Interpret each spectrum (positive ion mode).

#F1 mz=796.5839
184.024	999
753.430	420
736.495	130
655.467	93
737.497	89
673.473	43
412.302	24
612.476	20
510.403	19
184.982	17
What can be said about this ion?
Tentative composition C45H83NO8P+. Elutes at 1189 s.
Peak assignments: 184.024 = C7H6NO5+ | 655.467 = C37H68O7P+ loss of C8H15NO

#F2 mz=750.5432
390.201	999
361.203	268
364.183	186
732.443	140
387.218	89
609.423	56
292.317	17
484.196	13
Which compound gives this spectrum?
Tentative composition C43H77NO7P+. This scan alone may not settle the call. Elutes at 1214 s.

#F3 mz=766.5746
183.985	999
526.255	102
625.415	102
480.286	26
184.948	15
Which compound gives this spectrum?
Tentative composition C44H81NO7P+. This scan alone may not settle the call. Some main peaks are unassigned, so the spectrum may be mixed. Elutes at 1175 s.

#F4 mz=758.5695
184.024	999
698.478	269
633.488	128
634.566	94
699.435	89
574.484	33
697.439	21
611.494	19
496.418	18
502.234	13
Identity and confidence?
Likely formula C42H80NO8P ([M+H]+, ion C42H81NO8P+). Class: Glycerophospholipids. This scan alone may not settle the call. Elutes at 1210 s.
Peak assignments: 184.024 = C7H6NO5+ | 633.488 = C35H70O7P+ loss of C7H11NO

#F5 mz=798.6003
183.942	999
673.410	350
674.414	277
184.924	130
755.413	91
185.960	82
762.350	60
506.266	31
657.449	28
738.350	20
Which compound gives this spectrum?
Composition C45H85NO8P+; not identified further. This scan alone may not settle the call. Some main peaks are unassigned, so the spectrum may be mixed. Elutes at 1206 s.

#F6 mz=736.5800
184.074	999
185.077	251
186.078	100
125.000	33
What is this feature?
Tentatively the lipid PC O-32:0;O (C40H82NO8P, [M+H]+). Elutes at 1217 s.
Peak assignments: 184.074 = C5H15NO4P+

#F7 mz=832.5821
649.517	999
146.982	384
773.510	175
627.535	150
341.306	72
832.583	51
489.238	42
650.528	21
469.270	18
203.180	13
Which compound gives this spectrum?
Tentatively the lipid PC 38:4 (C46H84NO8P, [M+Na]+). Elutes at 1240 s.
Peak assignments: 146.982 = C2H5NaO4P+ | 341.306 = C21H41O3+ | 489.238 = C25H39NaO6P+ | 773.510 = C43H75NaO8P+ loss of C3H9N | 832.583 = precursor

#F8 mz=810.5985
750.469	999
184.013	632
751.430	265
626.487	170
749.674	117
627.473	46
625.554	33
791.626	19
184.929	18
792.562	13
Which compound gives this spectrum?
Tentative composition C46H85NO8P+. Some main peaks are unassigned, so the spectrum may be mixed. Elutes at 1254 s.

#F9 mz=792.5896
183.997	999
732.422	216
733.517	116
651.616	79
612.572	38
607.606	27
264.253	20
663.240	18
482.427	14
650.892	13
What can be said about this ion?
Tentative composition C46H83NO7P+. Some main peaks are unassigned, so the spectrum may be mixed. Elutes at 1168 s.

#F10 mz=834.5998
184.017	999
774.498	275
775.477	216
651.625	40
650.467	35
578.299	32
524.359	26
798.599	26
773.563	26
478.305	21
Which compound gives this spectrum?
Tentatively the lipid PC 40:6 (C48H84NO8P, [M+H]+). This scan alone may not settle the call. Elutes at 1230 s.
Peak assignments: 184.017 = C7H7NO3P+

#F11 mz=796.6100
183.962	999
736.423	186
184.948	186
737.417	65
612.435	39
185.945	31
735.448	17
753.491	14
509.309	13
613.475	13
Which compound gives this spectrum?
Tentative composition C46H85NO7P+. What was isolated is the M+2 isotope of that ion. Elutes at 1201 s.

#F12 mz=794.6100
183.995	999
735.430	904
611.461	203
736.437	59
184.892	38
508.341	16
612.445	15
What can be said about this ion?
Tentative composition C46H85NO7P+. This scan alone may not settle the call. Some main peaks are unassigned, so the spectrum may be mixed. Elutes at 1197 s.

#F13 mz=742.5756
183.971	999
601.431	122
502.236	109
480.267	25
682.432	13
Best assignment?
Tentative composition C42H81NO7P+. This scan alone may not settle the call. Some main peaks are unassigned, so the spectrum may be mixed. Elutes at 1210 s.

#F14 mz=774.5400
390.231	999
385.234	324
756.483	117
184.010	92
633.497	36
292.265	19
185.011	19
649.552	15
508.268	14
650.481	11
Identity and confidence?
Composition C45H77NO7P+; not identified further. Class: Glycerophospholipids. This scan alone may not settle the call. Elutes at 1186 s.
Peak assignments: 385.234 = C17H38O7P+ | 390.231 = C23H35O3P+•

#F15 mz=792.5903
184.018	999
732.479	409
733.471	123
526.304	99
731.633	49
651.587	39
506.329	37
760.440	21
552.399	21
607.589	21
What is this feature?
Tentative composition C46H83NO7P+. This scan alone may not settle the call. Some main peaks are unassigned, so the spectrum may be mixed. Elutes at 1194 s.

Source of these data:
Sample origin: Homo sapiens
Mass spectrometer: LTQ Velos ETD
Material: blood plasma
Method: LC-MS/MS lipidomics positive mode
Clinical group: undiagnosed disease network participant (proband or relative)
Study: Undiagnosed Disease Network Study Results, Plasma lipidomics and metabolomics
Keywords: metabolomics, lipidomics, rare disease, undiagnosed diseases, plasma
